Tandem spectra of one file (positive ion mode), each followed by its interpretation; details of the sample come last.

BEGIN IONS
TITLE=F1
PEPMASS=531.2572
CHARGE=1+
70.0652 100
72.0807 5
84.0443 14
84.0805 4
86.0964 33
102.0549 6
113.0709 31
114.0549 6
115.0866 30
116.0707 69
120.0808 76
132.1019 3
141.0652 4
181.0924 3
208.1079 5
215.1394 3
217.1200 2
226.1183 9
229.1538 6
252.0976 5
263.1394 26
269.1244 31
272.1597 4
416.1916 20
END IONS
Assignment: Small ions: 120.0808 C8H10N+, 116.0707 C5H10NO2+, 115.0866 C5H11N2O+, 114.0549 C5H8NO2+, 113.0709 C5H9N2O+, 102.0549 C4H8NO2+, 86.0964 C5H12N+, 84.0443 C4H6NO+, 72.0807 C4H10N+, 70.0652 C4H8N+. Possible markers: 120.0808 (phenylalanine immonium), 86.0964 (leucine or isoleucine immonium), 70.0652 (proline immonium). Retention 4.1 min.

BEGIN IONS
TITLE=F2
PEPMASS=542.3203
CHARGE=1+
70.0652 100 C4H8N+
84.0444 7 C4H6NO+
86.0964 22 C5H12N+
98.0601 2
102.0550 10 C4H8NO2+
120.0808 3
132.1021 5 C6H14NO2+
141.1022 21 C7H13N2O+
169.0971 19 C8H13N2O2+
199.1077 10 C9H15N2O3+
215.1388 6 C10H19N2O3+
227.1024 13 C10H15N2O4+
243.1336 3
245.1852 2
298.1396 15 C13H20N3O5+
340.1870 3
383.2283 5 C18H31N4O5+ loss of C7H13NO3
411.2241 11 C19H31N4O6+ loss of C6H13NO2
471.2817 5 C22H39N4O7+ loss of C3H5NO
542.3181 23 C25H44N5O8+ precursor
END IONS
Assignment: Likely formula C25H43N5O8 ([M+H]+, ion C25H44N5O8+). Retention 4.3 min.

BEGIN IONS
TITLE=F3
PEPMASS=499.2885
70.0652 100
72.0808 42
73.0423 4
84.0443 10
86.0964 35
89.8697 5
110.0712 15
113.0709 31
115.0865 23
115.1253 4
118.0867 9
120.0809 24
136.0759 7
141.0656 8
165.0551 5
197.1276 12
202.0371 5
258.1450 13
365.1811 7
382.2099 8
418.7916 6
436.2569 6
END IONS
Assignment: Small ions: 141.0656 C6H9N2O2+, 136.0759 C8H10NO+, 120.0809 C8H10N+, 118.0867 C5H12NO2+, 115.0865 C5H11N2O+, 113.0709 C5H9N2O+, 110.0712 C5H8N3+, 86.0964 C5H12N+, 84.0443 C4H6NO+, 72.0808 C4H10N+, 70.0652 C4H8N+. Possible markers: 120.0809 (phenylalanine immonium), 110.0712 (histidine immonium), 86.0964 (leucine or isoleucine immonium). Retention 4.3 min.

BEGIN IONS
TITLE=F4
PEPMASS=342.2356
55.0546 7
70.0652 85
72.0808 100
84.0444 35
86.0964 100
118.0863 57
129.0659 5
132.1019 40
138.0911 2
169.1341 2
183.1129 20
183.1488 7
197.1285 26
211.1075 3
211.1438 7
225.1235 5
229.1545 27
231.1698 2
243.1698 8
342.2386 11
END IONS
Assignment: Small ions: 132.1019 C6H14NO2+, 118.0863 C5H12NO2+, 86.0964 C5H12N+, 84.0444 C4H6NO+, 72.0808 C4H10N+, 70.0652 C4H8N+, 55.0546 C4H7+. Possible markers: 86.0964 (leucine or isoleucine immonium), 84.0444 (glutamate or glutamine fragment), 70.0652 (proline immonium). Retention 4.3 min.

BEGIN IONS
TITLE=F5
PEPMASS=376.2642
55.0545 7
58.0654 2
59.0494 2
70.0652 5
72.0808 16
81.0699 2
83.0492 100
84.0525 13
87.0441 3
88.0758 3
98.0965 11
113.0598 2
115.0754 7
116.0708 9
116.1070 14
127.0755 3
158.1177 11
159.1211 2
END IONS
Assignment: Small ions: 158.1177 C8H16NO2+, 116.1070 C6H14NO+, 116.0708 C5H10NO2+, 115.0754 C6H11O2+, 98.0965 C6H12N+, 83.0492 C5H7O+, 72.0808 C4H10N+, 55.0545 C4H7+. Tentative formulas, best first: C26H34NO+, score 0.19. Retention 4.3 min.

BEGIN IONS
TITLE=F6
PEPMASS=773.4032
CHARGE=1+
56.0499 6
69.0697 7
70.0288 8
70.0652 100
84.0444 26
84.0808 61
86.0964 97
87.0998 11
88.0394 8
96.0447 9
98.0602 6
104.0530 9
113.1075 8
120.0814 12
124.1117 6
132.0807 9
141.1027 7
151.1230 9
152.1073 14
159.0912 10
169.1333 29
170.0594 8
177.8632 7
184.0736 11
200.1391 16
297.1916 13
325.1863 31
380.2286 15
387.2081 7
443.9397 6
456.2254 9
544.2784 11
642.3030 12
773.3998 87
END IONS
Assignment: Small ions: 159.0912 C10H11N2+, 152.1073 C9H14NO+, 151.1230 C9H15N2+, 141.1027 C7H13N2O+, 132.0807 C9H10N+, 124.1117 C8H14N+, 120.0814 C8H10N+, 113.1075 C6H13N2+, 98.0602 C5H8NO+, 96.0447 C5H6NO+, 88.0394 C3H6NO2+, 86.0964 C5H12N+, 84.0808 C5H10N+, 84.0444 C4H6NO+, 70.0652 C4H8N+, 70.0288 C3H4NO+, 69.0697 C5H9+, 56.0499 C3H6N+. Possible markers: 84.0808 (lysine or pipecolate immonium), 84.0444 (glutamate or glutamine fragment), 70.0652 (proline immonium). Retention 4.6 min.

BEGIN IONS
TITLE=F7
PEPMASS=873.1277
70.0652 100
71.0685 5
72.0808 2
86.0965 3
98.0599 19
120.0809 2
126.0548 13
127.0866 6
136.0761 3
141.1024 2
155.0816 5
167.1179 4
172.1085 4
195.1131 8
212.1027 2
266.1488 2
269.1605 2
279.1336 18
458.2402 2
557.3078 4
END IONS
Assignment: Small ions: 155.0816 C7H11N2O2+, 127.0866 C6H11N2O+, 126.0548 C6H8NO2+, 98.0599 C5H8NO+, 70.0652 C4H8N+. Possible markers: 70.0652 (proline immonium). Retention 4.6 min.

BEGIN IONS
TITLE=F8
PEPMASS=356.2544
69.0699 5 C5H9+
70.0652 5 C4H8N+
84.0444 19 C4H6NO+
86.0964 100 C5H12N+
129.0659 2
132.1019 45 C6H14NO2+
197.1285 17 C10H17N2O2+ loss of C8H17NO2
225.1233 4 C11H17N2O3+ loss of C7H17NO
243.1705 2
END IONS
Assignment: Ion formula probably C18H34N3O4+. Retention 4.6 min.

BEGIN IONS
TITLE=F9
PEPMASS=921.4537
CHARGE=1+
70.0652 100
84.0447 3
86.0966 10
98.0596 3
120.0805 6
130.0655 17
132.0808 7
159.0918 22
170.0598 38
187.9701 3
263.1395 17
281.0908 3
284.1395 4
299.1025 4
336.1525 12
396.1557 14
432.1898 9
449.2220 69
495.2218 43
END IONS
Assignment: Small ions: 159.0918 C10H11N2+, 132.0808 C9H10N+, 130.0655 C9H8N+, 120.0805 C8H10N+, 86.0966 C5H12N+, 70.0652 C4H8N+. Possible markers: 159.0918 (tryptophan immonium), 130.0655 (indole methylene), 70.0652 (proline immonium). Retention 4.7 min.

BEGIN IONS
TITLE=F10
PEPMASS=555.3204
56.0497 6 C3H6N+
68.0210 4
69.0586 4
70.0652 100 C4H8N+
71.0684 6
72.0808 58 C4H10N+
74.0601 12 C3H8NO+
84.0445 20 C4H6NO+
86.0964 74 C5H12N+
101.0707 12 C4H9N2O+
102.0551 5 C4H8NO2+
120.0809 15 C8H10N+
132.1014 23 C6H14NO2+
137.0148 4
168.0771 9 C7H10N3O2+
193.0489 4 C10H9O4+
203.1382 12 C9H19N2O3+
212.1028 15 C9H14N3O3+
222.9283 4
225.0996 8
229.1545 35 C11H21N2O3+
230.1575 5
242.1511 6
297.1554 7 C13H21N4O4+
325.1487 5
453.2442 7
END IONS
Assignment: Ion formula probably C30H43N4O6+. Another ion of the same compound would help confirm this. Retention 4.7 min.

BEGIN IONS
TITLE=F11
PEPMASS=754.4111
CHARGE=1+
70.0651 13 C4H8N+
86.0963 5 C5H12N+
161.9774 3
265.9327 3
312.1683 7 C16H23N3NaO2+
358.1731 5
403.9189 3
409.2216 3
437.2291 4
455.2249 9
464.1161 3 C17H18N7O9+
480.2581 4
496.2523 7
524.2452 6
542.2548 21
579.3196 3
609.3423 5
655.3424 7
754.4101 100 C36H57N7NaO9+ precursor
END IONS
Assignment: Likely formula C36H57N7O9 ([M+Na]+, ion C36H57N7NaO9+). Another ion of the same compound would help confirm this. Retention 4.7 min.

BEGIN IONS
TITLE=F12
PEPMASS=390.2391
69.0699 5 C5H9+
70.0652 67 C4H8N+
84.0445 25 C4H6NO+
86.0964 87 C5H12N+
92.9597 3
120.0808 100 C8H10N+
129.1724 4
132.0923 5
132.1019 38 C6H14NO2+
143.8445 4
166.0862 35 C9H12NO2+
180.1022 6 C10H14NO2+
183.1499 6 C10H19N2O+
186.0913 5 C12H12NO+
197.1285 11 C10H17N2O2+ loss of C11H15NO2
231.1131 14 C13H15N2O2+ loss of C8H17NO2
277.1544 28 C15H21N2O3+ loss of C6H11NO
390.2377 15 C21H32N3O4+ precursor
END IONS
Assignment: Likely formula C21H31N3O4 ([M+H]+, ion C21H32N3O4+). Retention 4.7 min.

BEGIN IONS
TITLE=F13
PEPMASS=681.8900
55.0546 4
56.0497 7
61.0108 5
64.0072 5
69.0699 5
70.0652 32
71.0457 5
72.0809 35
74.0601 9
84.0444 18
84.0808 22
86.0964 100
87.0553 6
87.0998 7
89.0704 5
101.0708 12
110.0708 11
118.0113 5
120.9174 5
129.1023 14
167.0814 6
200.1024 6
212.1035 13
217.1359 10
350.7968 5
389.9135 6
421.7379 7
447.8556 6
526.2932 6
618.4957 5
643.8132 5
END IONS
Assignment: Small ions: 167.0814 C8H11N2O2+, 129.1023 C6H13N2O+, 110.0708 C5H8N3+, 101.0708 C4H9N2O+, 87.0553 C3H7N2O+, 86.0964 C5H12N+, 84.0808 C5H10N+, 84.0444 C4H6NO+, 74.0601 C3H8NO+, 72.0809 C4H10N+, 70.0652 C4H8N+, 56.0497 C3H6N+. Possible markers: 86.0964 (leucine or isoleucine immonium), 84.0808 (lysine or pipecolate immonium), 84.0444 (glutamate or glutamine fragment). Retention 5.0 min.

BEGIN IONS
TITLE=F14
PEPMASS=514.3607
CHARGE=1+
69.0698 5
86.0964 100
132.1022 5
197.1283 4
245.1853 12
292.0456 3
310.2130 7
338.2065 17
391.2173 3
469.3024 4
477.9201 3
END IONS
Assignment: Small ions: 86.0964 C5H12N+, 69.0698 C5H9+. Possible markers: 86.0964 (leucine or isoleucine immonium). Retention 5.1 min.

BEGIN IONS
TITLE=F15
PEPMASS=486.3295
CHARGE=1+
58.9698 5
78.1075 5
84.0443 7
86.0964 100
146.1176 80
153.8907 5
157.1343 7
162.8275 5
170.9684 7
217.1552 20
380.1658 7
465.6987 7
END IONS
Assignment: Small ions: 146.1176 C7H16NO2+, 86.0964 C5H12N+, 84.0443 C4H6NO+. Possible markers: 86.0964 (leucine or isoleucine immonium). Retention 5.2 min.

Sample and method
Sample origin: Homo sapiens
Mass spectrometer: Q Exactive
Sample: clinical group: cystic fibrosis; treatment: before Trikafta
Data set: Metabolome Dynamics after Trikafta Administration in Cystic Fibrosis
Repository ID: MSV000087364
